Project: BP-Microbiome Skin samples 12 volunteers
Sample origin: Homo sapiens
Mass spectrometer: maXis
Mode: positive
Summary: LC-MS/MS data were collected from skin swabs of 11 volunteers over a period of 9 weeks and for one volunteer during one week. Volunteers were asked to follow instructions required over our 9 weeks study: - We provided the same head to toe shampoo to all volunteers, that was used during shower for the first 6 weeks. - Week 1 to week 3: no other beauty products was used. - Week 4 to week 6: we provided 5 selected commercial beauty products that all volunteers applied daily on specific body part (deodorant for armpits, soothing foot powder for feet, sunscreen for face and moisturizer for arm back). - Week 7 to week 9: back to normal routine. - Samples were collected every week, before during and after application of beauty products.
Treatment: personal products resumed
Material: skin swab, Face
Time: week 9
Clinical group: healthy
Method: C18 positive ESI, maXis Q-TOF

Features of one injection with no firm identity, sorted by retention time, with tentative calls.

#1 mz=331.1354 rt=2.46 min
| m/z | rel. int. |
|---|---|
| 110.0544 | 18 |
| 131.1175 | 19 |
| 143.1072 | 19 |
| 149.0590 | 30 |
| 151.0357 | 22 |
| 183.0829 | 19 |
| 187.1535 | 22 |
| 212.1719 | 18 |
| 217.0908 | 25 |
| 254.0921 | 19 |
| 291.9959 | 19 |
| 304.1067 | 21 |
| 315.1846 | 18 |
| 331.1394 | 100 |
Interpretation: No formula scored well. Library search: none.

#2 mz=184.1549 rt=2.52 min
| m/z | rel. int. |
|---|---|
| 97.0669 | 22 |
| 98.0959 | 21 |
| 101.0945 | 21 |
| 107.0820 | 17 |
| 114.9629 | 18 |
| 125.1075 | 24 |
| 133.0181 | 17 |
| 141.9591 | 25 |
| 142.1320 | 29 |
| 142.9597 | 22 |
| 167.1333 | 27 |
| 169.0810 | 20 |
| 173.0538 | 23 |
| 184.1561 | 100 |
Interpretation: Low-mass fragments fit 125.1075 C7H13N2+. No formula scored well. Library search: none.

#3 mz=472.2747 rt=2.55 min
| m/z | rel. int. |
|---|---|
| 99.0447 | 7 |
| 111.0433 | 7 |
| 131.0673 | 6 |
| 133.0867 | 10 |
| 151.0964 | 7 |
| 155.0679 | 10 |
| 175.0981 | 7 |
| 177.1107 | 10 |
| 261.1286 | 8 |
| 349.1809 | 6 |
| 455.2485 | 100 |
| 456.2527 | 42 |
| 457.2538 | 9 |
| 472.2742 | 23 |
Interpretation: Ion C20H42NO11+, likely [M+NH4]+ of C20H38O11; structure open. Confidence 0.72.
Fragment ions: 99.0447 C5H7O2+; 111.0433 C6H7O2+; 133.0867 C6H13O3+; 151.0964 C6H15O4+; 177.1107 C8H17O4+; 455.2485 C20H39O11+ loss of NH3; 472.2742 C20H42NO11+ precursor
